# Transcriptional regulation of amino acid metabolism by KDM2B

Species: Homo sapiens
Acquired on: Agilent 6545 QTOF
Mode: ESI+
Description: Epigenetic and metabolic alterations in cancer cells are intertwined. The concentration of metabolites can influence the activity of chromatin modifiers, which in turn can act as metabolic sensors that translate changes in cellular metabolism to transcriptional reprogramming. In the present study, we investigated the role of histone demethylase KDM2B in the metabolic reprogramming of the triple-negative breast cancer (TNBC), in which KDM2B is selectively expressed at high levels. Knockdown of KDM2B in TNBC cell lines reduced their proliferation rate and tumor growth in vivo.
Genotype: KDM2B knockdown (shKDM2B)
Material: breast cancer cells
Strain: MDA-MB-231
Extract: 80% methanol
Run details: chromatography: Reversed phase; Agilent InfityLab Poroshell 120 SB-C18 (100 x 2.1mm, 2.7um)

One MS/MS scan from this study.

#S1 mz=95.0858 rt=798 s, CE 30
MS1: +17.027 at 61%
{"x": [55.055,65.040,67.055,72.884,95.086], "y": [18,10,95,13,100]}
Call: The ion is C7H11+. This scan alone may not settle the call.
Peak formulas, by exact mass: 55.055 C4H7+; 67.055 C5H7+; 95.086 C7H11+ (precursor)
Ranked candidates for C7H12O [M+H-H2O]+: 0.12 2E,4Z-Heptadien-1-ol, CCC=CC=CCO; 0.88 other
